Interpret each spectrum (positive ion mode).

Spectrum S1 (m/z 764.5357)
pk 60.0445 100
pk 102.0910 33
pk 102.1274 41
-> Small ions: 102.1274 C6H16N+, 102.0910 C5H12NO+, 60.0445 C2H6NO+. Retention time: 24.4 min.

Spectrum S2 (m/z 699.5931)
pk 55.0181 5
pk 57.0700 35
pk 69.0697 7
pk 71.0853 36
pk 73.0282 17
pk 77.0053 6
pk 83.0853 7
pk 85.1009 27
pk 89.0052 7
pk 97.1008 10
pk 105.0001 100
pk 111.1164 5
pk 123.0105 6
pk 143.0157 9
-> Tentative composition C42H83O5S+. Retention time: 24.4 min.
Assigned peaks: 55.0181 C3H3O+; 57.0700 C4H9+; 69.0697 C5H9+; 71.0853 C5H11+; 73.0282 C3H5O2+; 77.0053 C2H5OS+; 83.0853 C6H11+; 85.1009 C6H13+; 89.0052 C3H5OS+; 97.1008 C7H13+; 105.0001 C3H5O2S+; 111.1164 C8H15+; 123.0105 C3H7O3S+; 143.0157 C6H7O2S+

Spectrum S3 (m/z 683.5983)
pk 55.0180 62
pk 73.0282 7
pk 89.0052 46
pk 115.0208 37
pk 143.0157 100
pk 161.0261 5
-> Candidate ion formulas, none certain: C42H83O4S+ (score 0.10, explains 93%). Small ions: 73.0282 C3H5O2+, 55.0180 C3H3O+. Retention time: 24.4 min.

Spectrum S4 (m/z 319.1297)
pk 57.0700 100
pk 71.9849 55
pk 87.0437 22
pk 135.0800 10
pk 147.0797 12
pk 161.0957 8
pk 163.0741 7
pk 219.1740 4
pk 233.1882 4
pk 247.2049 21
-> Small ions: 135.0800 C9H11O+, 87.0437 C4H7O2+, 57.0700 C4H9+. Retention time: 24.4 min.

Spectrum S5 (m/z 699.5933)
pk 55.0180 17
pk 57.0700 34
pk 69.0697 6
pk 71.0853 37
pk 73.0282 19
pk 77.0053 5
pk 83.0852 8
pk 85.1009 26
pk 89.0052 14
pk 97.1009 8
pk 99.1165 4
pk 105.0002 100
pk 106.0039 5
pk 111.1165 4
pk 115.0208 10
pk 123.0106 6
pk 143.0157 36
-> Tentative composition C42H83O5S+. This scan alone may not settle the call. Retention time: 24.4 min.
Chance of each structure for C42H82O5S [M+H]+: 0.17 octadecyl 3-(3-octadecoxy-3-oxopropyl)sulfinylpropanoate, CCCCCCCCCCCCCCCCCCOC(=O)CCS(=O)CCC(=O)OCCCCCCCCCCCCCCCCCC; 0.83 not listed
Assigned peaks: 55.0180 C3H3O+; 57.0700 C4H9+; 69.0697 C5H9+; 71.0853 C5H11+; 73.0282 C3H5O2+; 77.0053 C2H5OS+; 83.0852 C6H11+; 85.1009 C6H13+; 89.0052 C3H5OS+; 97.1009 C7H13+; 99.1165 C7H15+; 105.0002 C3H5O2S+; 111.1165 C8H15+; 115.0208 C5H7OS+; 123.0106 C3H7O3S+; 143.0157 C6H7O2S+

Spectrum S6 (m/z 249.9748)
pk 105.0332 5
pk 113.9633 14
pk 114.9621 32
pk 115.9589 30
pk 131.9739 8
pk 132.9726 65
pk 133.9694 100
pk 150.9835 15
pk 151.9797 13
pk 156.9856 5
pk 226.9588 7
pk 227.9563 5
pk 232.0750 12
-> Likely inorganic or metal-containing ion. Retention time: 24.5 min.

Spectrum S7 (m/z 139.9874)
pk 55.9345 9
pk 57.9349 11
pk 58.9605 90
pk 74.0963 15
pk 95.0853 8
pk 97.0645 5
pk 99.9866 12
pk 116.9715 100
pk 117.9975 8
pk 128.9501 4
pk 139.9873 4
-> Likely inorganic or metal-containing ion. Retention time: 24.5 min.

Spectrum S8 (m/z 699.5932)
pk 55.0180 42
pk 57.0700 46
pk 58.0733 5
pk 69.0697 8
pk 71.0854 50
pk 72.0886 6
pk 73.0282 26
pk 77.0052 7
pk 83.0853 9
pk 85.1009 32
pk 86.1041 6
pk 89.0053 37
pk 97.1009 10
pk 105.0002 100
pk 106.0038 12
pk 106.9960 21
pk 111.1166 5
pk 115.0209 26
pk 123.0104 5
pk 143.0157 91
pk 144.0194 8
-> Tentative composition C42H83O5S+. This scan alone may not settle the call. Retention time: 24.4 min.
Chance of each structure for C42H82O5S [M+H]+: 0.17 octadecyl 3-(3-octadecoxy-3-oxopropyl)sulfinylpropanoate, CCCCCCCCCCCCCCCCCCOC(=O)CCS(=O)CCC(=O)OCCCCCCCCCCCCCCCCCC; 0.83 not listed
Assigned peaks: 55.0180 C3H3O+; 57.0700 C4H9+; 69.0697 C5H9+; 71.0854 C5H11+; 73.0282 C3H5O2+; 77.0052 C2H5OS+; 83.0853 C6H11+; 85.1009 C6H13+; 89.0053 C3H5OS+; 97.1009 C7H13+; 105.0002 C3H5O2S+; 111.1166 C8H15+; 115.0209 C5H7OS+; 123.0104 C3H7O3S+; 143.0157 C6H7O2S+

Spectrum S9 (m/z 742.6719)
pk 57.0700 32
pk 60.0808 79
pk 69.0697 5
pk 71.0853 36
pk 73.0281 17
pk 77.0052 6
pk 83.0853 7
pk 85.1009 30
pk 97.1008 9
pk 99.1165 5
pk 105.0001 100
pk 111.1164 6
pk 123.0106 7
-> Candidate ion formulas, none certain: C45H92NO4S+ (score 0.25, explains 90%). Small ions: 111.1164 C8H15+, 97.1008 C7H13+, 85.1009 C6H13+, 83.0853 C6H11+, 73.0281 C3H5O2+, 71.0853 C5H11+, 69.0697 C5H9+, 60.0808 C3H10N+, 57.0700 C4H9+. Retention time: 24.4 min.

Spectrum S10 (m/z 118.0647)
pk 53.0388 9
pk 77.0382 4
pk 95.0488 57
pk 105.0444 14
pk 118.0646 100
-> Tentative composition C8H8N+. Retention time: 24.4 min.

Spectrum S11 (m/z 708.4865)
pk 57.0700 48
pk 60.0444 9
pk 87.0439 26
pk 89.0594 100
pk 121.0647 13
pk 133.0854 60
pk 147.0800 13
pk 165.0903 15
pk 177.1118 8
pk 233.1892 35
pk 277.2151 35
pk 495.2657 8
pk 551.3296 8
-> [M+NH4]+ of C36H66O12, probably Octoxynol-11, CC(C)(C)CC(C)(C)c1ccc(OCCOCCOCCOCCOCCOCCOCCOCCOCCOCCOCCO)cc1. Likely class: Benzene and substituted derivatives. Retention time: 24.4 min.
Chance of each structure for C36H66O12 [M+NH4]+: 0.75 Octoxynol-11, CC(C)(C)CC(C)(C)c1ccc(OCCOCCOCCOCCOCCOCCOCCOCCOCCOCCOCCO)cc1; 0.03 CCCCCCCCc1ccc(OCCOCCOCCOCCOCCOCCOCCOCCOCCOCCOCCO)cc1; 0.22 not listed
Assigned peaks: 57.0700 C4H9+ (piece *C(C)(C)C); 87.0439 C4H7O2+; 89.0594 C4H9O2+ (piece *CCOCCO); 121.0647 C8H9O+; 133.0854 C6H13O3+ (piece *CCOCCOCCO); 147.0800 C10H11O+; 165.0903 C10H13O2+; 177.1118 C8H17O4+ (piece *CCOCCOCCOCCO); 233.1892 C16H25O+ (piece *CCOc1ccc(C(C)(C)CC(C)(C)C)cc1); 277.2151 C18H29O2+ (piece *CCOCCOc1ccc(C(C)(C)CC(C)(C)C)cc1)

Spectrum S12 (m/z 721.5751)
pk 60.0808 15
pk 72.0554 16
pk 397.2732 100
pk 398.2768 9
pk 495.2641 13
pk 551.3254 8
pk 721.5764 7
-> Tentative composition C42H82NaO5S+. This ion alone may not settle the call. Retention time: 24.4 min.
Assigned peaks: 397.2732 C21H42NaO3S+; 721.5764 precursor

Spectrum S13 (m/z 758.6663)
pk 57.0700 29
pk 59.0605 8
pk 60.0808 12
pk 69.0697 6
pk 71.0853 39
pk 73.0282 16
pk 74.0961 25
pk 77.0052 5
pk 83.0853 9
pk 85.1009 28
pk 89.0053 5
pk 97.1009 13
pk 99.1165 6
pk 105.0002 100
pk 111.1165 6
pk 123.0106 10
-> Candidate ion formulas, none certain: C45H92NO5S+ (score 0.54, explains 91%). If C45H92NO5S+: fragments: 123.0106 C3H7O3S+, 111.1165 C8H15+, 105.0002 C3H5O2S+, 99.1165 C7H15+, 97.1009 C7H13+, 89.0053 C3H5OS+, 85.1009 C6H13+, 83.0853 C6H11+, 77.0052 C2H5OS+, 73.0282 C3H5O2+, 71.0853 C5H11+, 69.0697 C5H9+, 57.0700 C4H9+. Retention time: 24.4 min.

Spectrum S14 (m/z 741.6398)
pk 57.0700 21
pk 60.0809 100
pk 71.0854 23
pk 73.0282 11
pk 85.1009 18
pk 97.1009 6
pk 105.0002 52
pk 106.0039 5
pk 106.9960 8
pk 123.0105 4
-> Small ions: 97.1009 C7H13+, 85.1009 C6H13+, 73.0282 C3H5O2+, 71.0854 C5H11+, 60.0809 C3H10N+, 57.0700 C4H9+. Retention time: 24.4 min.

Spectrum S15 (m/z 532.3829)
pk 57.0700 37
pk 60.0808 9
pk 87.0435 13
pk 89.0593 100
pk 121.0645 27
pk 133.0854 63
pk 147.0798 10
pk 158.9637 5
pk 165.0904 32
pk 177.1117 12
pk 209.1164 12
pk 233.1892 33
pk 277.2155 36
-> [M+NH4]+ of C28H50O8, probably CC(C)(C)CC(C)(C)c1ccc(OCCOCCOCCOCCOCCOCCOCCO)cc1. Likely class: Benzene and substituted derivatives. Retention time: 24.4 min.
Chance of each structure for C28H50O8 [M+NH4]+: 0.78 CC(C)(C)CC(C)(C)c1ccc(OCCOCCOCCOCCOCCOCCOCCO)cc1; 0.22 not listed
Assigned peaks: 57.0700 C4H9+ (piece *C(C)(C)C); 87.0435 C4H7O2+; 121.0645 C8H9O+; 147.0798 C10H11O+; 165.0904 C10H13O2+; 209.1164 C12H17O3+; 233.1892 C16H25O+ (piece *CCOc1ccc(C(C)(C)CC(C)(C)C)cc1); 277.2155 C18H29O2+ (piece *CCOCCOc1ccc(C(C)(C)CC(C)(C)C)cc1)

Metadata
Organism: Staphylococcus aureus
Mass spectrometer: Q Exactive Plus
Study design: Staphylococcus aureus lipoprotein Lpl1 from strain SA113 was digested with trypsin and the resulting lipopeptides analysed by LC-MS/MS to determine their lipid moiety structures (diacyl and triacyl).
Strain: SA113
Material: purified lipoprotein Lpl1 tryptic digest
Extract: trypsin digest in MeOH/H2O 1:1
Project: Staphylococcus aureus lipopeptides
Keywords: Staphylococcus aureus, lipopeptides, septic arthritis
MassIVE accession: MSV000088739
